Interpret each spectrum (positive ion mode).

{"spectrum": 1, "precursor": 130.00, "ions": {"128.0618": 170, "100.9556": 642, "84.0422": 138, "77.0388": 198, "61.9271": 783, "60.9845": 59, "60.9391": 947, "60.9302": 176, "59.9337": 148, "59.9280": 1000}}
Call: Likely inorganic or metal-containing ion. Retention 13.1 min.

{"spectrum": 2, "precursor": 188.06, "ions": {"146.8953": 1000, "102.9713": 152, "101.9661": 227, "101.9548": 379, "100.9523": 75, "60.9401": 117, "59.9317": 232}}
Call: Likely inorganic or metal-containing ion. Retention 13.1 min.

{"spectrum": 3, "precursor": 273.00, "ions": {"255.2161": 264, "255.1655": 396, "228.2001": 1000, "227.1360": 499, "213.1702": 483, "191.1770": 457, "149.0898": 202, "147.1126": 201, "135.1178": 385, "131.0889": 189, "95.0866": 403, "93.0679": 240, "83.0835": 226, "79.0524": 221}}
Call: Likely inorganic or metal-containing ion. A better scan would help confirm this. Retention 13.1 min.

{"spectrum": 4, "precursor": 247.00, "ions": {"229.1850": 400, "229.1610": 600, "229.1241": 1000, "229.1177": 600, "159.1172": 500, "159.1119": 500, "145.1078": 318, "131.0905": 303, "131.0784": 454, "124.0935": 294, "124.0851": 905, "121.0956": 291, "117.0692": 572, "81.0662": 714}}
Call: Formula: undetermined. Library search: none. Retention 13.1 min.

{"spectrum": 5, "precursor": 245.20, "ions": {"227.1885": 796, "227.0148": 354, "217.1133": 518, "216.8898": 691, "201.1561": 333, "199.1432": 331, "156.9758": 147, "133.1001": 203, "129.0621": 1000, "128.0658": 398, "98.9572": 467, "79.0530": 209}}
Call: Likely inorganic or metal-containing ion. A better scan would help confirm this. Retention 13.1 min.

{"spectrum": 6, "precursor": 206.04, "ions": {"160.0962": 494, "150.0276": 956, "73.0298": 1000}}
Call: Likely siloxane background ion. A better scan would help confirm this. Retention 13.1 min.

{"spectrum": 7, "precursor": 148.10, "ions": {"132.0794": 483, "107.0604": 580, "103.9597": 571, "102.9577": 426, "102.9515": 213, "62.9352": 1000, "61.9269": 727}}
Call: Likely inorganic or metal-containing ion. A better scan would help confirm this. Retention 13.1 min.

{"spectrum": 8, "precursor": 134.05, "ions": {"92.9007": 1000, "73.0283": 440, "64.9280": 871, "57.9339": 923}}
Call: Likely inorganic or metal-containing ion. Retention 13.1 min.

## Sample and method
Species: Mus musculus
Instrument: ABI Sciex 5600 TripleTOF
This injection: treatment: none (chow diet); genotype: Ahr heterozygous (Ahr+/-); material: serum; chromatography: Reversed phase; ACQUITY UPLC BEH C18 (100 x 2.1mm,1.7um)
Data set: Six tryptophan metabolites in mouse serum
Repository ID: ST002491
